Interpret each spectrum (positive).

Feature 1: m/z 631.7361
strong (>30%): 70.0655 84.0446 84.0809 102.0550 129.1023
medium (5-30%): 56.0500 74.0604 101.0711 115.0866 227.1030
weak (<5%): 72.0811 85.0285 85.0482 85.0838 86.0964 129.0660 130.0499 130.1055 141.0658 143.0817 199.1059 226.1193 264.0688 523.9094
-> Fragments with one fitting formula: 129.1023 C6H13N2O+, 115.0866 C5H11N2O+, 102.0550 C4H8NO2+, 101.0711 C4H9N2O+, 84.0809 C5H10N+, 84.0446 C4H6NO+, 74.0604 C3H8NO+, 70.0655 C4H8N+, 56.0500 C3H6N+. tR 3.0 min.

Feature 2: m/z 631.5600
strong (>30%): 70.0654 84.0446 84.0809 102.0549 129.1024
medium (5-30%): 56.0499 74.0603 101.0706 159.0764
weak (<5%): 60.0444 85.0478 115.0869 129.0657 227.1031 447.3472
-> Candidate ion formulas, none certain: C36H75N2O6+ (score 0.21, explains 94%). Fragments with one fitting formula: 159.0764 C6H11N2O3+, 129.1024 C6H13N2O+, 102.0549 C4H8NO2+, 101.0706 C4H9N2O+, 84.0809 C5H10N+, 84.0446 C4H6NO+, 74.0603 C3H8NO+, 70.0654 C4H8N+, 56.0499 C3H6N+. tR 3.0 min.

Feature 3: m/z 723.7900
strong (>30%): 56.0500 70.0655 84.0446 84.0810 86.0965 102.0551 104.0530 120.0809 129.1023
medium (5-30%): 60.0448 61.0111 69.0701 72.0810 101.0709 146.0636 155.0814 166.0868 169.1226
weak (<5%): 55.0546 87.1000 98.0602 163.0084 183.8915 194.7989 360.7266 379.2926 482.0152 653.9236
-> Fragments with one fitting formula: 169.1226 C10H17O2+, 166.0868 C9H12NO2+, 155.0814 C7H11N2O2+, 129.1023 C6H13N2O+, 120.0809 C8H10N+, 102.0551 C4H8NO2+, 101.0709 C4H9N2O+, 86.0965 C5H12N+, 84.0810 C5H10N+, 84.0446 C4H6NO+, 72.0810 C4H10N+, 70.0655 C4H8N+, 69.0701 C5H9+, 60.0448 C2H6NO+, 56.0500 C3H6N+. tR 4.1 min.

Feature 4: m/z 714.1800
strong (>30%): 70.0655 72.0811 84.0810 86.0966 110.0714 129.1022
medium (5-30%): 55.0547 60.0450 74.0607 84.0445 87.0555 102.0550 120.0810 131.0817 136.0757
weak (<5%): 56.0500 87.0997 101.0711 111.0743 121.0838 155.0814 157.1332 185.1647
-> Fragments with one fitting formula: 136.0757 C8H10NO+, 131.0817 C5H11N2O2+, 129.1022 C6H13N2O+, 120.0810 C8H10N+, 110.0714 C5H8N3+, 102.0550 C4H8NO2+, 87.0555 C3H7N2O+, 86.0966 C5H12N+, 84.0810 C5H10N+, 84.0445 C4H6NO+, 74.0607 C3H8NO+, 72.0811 C4H10N+, 70.0655 C4H8N+, 60.0450 C2H6NO+, 55.0547 C4H7+. tR 4.5 min.

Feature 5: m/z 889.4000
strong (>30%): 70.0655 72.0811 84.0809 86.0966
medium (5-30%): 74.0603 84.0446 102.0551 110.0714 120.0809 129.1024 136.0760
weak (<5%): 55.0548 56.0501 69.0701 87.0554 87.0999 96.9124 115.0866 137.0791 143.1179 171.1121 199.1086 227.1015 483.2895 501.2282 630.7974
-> Fragments with one fitting formula: 136.0760 C8H10NO+, 129.1024 C6H13N2O+, 120.0809 C8H10N+, 110.0714 C5H8N3+, 102.0551 C4H8NO2+, 86.0966 C5H12N+, 84.0809 C5H10N+, 84.0446 C4H6NO+, 74.0603 C3H8NO+, 72.0811 C4H10N+, 70.0655 C4H8N+. tR 4.5 min.

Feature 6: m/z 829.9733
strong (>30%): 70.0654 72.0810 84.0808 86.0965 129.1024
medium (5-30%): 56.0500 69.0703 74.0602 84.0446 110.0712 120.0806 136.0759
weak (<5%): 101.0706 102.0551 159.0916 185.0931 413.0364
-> Fragments with one fitting formula: 136.0759 C8H10NO+, 129.1024 C6H13N2O+, 120.0806 C8H10N+, 110.0712 C5H8N3+, 86.0965 C5H12N+, 84.0808 C5H10N+, 84.0446 C4H6NO+, 74.0602 C3H8NO+, 72.0810 C4H10N+, 70.0654 C4H8N+, 69.0703 C5H9+, 56.0500 C3H6N+. tR 4.6 min.

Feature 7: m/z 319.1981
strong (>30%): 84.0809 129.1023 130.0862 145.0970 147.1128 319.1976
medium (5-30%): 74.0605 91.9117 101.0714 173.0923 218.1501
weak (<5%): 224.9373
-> [M+H]+ of C13H26N4O5; a weak lead is threonylalanyllysine, CC(NC(=O)C(N)C(C)O)C(=O)NC(CCCCN)C(=O)O or something close to it. Likely class: Polypeptides. Confidence 0.50. tR 4.7 min.
Ranked candidates for C13H26N4O5 [M+H]+: threonylalanyllysine, CC(NC(=O)C(N)C(C)O)C(=O)NC(CCCCN)C(=O)O, p=42%; something else, p=58%
Peaks: 74.0605: C3H8NO+; 84.0809: C5H10N+; 101.0714: C4H9N2O+; 129.1023: C6H13N2O+; 130.0862: C6H12NO2+; 145.0970: C6H13N2O2+; 147.1128: C6H15N2O2+; 173.0923: C7H13N2O3+; 218.1501: C9H20N3O3+; 319.1976: precursor

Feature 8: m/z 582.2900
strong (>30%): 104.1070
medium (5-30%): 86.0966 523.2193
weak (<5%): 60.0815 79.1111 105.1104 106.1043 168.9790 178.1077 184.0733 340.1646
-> Candidate ion formulas, none certain: C29H44NO11+ (score 0.24, explains 74%). Fragments with one fitting formula: 104.1070 C5H14NO+, 86.0966 C5H12N+. tR 6.0 min.

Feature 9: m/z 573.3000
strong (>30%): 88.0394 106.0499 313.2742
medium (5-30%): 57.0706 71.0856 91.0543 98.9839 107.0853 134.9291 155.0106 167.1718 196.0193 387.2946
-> Fragments with one fitting formula: 107.0853 C8H11+, 106.0499 C3H8NO3+, 91.0543 C7H7+, 88.0394 C3H6NO2+, 71.0856 C5H11+. tR 6.1 min.

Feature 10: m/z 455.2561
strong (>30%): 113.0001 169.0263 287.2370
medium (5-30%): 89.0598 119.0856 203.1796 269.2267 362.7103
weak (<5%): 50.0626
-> Candidate ion formulas, none certain: C24H40O6P+ (score 0.65, explains 89%). Top candidate: [M+H]+ of C24H39O6P. If C24H40O6P+: fragments: 287.2370 C20H31O+, 269.2267 C20H29+, 203.1796 C15H23+, 169.0263 C4H10O5P+, 119.0856 C9H11+, 113.0001 CH6O4P+. tR 6.7 min.

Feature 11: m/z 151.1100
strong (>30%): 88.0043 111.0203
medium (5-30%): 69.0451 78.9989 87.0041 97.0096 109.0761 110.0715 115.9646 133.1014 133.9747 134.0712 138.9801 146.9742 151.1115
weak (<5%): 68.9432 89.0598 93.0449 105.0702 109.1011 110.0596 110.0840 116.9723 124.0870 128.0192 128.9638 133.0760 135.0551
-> Fragments with one fitting formula: 133.1014 C10H13+, 110.0715 C5H8N3+, 109.0761 C6H9N2+. tR 7.9 min.

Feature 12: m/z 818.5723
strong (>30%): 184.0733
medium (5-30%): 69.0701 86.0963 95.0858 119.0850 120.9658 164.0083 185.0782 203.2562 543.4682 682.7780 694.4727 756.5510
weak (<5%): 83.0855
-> Best ion formula, uncertain: C47H81NO8P+. A better scan would help confirm this. Confidence 0.66. tR 8.9 min.
Peaks: 69.0701: C5H9+; 83.0855: C6H11+; 86.0963: C5H12N+; 95.0858: C7H11+; 119.0850: C9H11+; 184.0733: C5H15NO4P+

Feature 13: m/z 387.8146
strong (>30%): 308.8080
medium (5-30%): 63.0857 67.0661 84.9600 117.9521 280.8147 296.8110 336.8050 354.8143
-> Likely inorganic or metal-containing ion. Confidence 0.80. tR 11.9 min.

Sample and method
Organism or sample type: Mus musculus
MS platform: Q Exactive
Preparation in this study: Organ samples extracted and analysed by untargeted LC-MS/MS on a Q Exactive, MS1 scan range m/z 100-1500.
Sex: female
Material: brain
Study: ABX 3D Mouse Plates 22-28
Repository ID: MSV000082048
